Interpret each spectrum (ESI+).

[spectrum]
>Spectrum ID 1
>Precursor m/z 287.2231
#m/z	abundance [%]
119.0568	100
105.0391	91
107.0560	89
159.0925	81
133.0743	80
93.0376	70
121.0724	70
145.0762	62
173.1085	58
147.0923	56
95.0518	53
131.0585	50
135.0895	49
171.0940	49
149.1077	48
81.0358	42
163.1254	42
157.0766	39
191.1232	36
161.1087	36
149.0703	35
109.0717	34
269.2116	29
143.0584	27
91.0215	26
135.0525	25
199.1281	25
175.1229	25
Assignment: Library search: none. No formula scored well. Mass differences fit H2O to 269.2116. Small ions: 157.0766 C10H9N2+, 149.1077 C9H13N2+, 145.0762 C9H9N2+. Retention time: 519 s.

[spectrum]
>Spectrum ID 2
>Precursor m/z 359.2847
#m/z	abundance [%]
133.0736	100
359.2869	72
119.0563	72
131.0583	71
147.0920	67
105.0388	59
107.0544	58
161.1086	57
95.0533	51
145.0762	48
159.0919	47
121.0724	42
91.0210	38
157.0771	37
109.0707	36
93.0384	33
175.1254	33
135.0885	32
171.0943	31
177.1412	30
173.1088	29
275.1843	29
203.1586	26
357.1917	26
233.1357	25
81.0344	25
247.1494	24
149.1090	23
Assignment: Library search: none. No formula scored well. Small ions: 145.0762 C9H9N2+. Retention time: 485 s.

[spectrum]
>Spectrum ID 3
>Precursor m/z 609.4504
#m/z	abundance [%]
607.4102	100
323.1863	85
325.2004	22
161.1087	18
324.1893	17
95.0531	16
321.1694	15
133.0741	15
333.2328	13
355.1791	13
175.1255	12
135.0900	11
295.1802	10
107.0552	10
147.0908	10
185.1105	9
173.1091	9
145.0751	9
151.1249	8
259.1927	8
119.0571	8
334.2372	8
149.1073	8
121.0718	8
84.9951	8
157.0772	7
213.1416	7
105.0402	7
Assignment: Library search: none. No formula scored well. Small ions: 149.1073 C9H13N2+. Retention time: 522 s.

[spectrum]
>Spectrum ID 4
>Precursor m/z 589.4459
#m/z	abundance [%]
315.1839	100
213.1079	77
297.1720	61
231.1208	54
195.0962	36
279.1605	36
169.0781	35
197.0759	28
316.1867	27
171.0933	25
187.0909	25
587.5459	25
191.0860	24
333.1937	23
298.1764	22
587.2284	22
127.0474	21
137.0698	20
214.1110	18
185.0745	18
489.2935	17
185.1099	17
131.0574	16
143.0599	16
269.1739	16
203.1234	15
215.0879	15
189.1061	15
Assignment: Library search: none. No formula scored well. Small ions: 143.0599 C9H7N2+. Retention time: 517 s.

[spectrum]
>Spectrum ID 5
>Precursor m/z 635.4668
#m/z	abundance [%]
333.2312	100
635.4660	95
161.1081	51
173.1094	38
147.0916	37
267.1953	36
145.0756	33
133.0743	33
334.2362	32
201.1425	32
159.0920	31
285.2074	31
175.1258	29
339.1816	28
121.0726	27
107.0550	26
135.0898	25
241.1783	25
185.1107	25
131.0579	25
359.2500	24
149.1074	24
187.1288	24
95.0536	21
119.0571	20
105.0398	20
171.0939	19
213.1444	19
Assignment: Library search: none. No formula scored well. Small ions: 149.1074 C9H13N2+, 145.0756 C9H9N2+. Retention time: 492 s.

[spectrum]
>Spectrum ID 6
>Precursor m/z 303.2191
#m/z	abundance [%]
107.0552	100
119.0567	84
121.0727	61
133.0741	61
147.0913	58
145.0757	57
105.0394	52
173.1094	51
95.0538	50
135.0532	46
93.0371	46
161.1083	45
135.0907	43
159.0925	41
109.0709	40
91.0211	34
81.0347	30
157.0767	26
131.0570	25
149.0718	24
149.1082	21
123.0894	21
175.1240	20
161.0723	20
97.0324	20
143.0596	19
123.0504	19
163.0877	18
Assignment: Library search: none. No formula scored well. Small ions: 145.0757 C9H9N2+. Retention time: 497 s.

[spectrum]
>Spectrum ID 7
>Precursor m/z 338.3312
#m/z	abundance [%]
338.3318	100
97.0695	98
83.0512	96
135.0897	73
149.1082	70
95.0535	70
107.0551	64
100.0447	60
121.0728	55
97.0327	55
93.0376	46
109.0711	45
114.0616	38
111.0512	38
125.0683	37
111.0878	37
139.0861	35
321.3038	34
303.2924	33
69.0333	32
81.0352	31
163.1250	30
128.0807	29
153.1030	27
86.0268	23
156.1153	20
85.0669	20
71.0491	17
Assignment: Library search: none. No formula scored well. Mass differences fit NH3 to 321.3038, H2O + NH3 to 303.2924. Small ions: 71.0491 C4H7O+, 69.0333 C4H5O+. Retention time: 525 s.

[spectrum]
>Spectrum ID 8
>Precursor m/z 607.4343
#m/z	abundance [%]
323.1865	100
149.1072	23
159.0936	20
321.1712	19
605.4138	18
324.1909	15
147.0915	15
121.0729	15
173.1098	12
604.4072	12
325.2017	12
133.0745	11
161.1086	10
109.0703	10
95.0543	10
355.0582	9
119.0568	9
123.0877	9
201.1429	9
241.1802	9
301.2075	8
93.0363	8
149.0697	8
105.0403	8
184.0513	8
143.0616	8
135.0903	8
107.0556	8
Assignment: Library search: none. No formula scored well. Small ions: 149.1072 C9H13N2+. Retention time: 513 s.

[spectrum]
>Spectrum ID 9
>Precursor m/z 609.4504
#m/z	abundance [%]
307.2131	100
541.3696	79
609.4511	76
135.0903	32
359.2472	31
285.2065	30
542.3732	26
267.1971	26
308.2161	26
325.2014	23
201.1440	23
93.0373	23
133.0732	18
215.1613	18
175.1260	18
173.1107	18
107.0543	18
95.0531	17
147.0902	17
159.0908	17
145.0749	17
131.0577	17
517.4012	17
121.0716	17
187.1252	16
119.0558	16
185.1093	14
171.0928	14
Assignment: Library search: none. No formula scored well. Retention time: 480 s.

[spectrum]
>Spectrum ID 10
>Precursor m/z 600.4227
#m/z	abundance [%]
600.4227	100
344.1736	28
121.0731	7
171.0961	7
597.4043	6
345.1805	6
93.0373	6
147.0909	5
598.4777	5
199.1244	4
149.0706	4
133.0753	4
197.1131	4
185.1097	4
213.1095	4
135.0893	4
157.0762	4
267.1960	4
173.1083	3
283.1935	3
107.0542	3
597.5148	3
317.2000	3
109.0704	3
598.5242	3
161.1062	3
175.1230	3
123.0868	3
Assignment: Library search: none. No formula scored well. Small ions: 157.0762 C10H9N2+. Retention time: 496 s.

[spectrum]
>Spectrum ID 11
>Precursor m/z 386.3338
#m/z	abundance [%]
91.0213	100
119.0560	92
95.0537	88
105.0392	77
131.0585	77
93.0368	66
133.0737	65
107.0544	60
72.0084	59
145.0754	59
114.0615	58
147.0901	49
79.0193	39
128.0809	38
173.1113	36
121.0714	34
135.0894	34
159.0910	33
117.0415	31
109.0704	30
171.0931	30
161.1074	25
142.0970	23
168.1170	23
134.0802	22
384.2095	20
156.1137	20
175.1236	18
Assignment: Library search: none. No formula scored well. Small ions: 161.1074 C10H13N2+, 142.0970 C6H12N3O+, 72.0084 C2H2NO2+. Retention time: 502 s.

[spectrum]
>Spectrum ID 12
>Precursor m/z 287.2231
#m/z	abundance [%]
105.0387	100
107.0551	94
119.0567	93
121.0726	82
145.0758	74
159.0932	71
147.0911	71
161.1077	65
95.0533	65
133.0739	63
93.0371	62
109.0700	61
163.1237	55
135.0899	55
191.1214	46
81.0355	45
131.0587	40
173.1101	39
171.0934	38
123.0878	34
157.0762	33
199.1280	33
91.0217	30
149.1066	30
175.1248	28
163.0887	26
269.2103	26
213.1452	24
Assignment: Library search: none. No formula scored well. Small ions: 161.1077 C10H13N2+, 157.0762 C10H9N2+, 145.0758 C9H9N2+. Retention time: 483 s.

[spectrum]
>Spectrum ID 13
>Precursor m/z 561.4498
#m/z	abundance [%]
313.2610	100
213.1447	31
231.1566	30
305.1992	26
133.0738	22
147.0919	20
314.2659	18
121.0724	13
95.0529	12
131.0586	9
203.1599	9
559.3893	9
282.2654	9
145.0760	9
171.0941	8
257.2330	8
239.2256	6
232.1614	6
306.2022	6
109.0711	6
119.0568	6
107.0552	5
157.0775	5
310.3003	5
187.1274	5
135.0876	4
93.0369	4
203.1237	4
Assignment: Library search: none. No formula scored well. Small ions: 145.0760 C9H9N2+. Retention time: 509 s.

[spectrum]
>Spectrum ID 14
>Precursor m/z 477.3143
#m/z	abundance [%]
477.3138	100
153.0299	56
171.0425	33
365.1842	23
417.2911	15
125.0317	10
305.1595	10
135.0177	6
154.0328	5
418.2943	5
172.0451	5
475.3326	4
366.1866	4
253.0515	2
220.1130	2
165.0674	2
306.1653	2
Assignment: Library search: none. No formula scored well. Mass differences fit C2H4O2 to 417.2911. Small ions: 153.0299 C6H5N2O3+. Retention time: 520 s.

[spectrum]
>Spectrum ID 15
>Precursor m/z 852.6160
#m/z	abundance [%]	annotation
667.6033	100	C45H79O3+
668.6075	57
184.0510	50	C12H8O2+•
665.5908	16
669.6078	12
428.3102	8
85.0680	7
850.5953	7
666.5862	7
850.7107	7
127.1202	6
71.0501	5	C4H7O+
850.6526	5
849.7192	5
113.1024	5
849.5834	4
99.0847	4
338.1636	4
309.3018	4
518.4940	4
791.5296	3
425.2964	3
86.0660	3
415.3148	3
169.1728	3
327.3153	3
141.1360	3
183.1898	3
Assignment: Best ion formula, uncertain: C48H87NO9P+. Estimated probability 0.52. Retention time: 518 s.

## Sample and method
Source: Sarcophyton glaucum
Instrument: maXis
Study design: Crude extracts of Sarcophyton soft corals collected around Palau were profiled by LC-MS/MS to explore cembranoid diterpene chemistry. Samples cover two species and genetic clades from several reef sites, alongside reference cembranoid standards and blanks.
Setting: Short Drop-Off
Method: C18 reverse phase, ESI positive, maXis
Latitude and longitude as deposited: 7.27 N, 134.53 E
Strain: S. glaucum clade F
Extract: dichloromethane-methanol (1:1)
Material: soft coral crude extract
Data set: Sarcophyton coral samples from Palau
MassIVE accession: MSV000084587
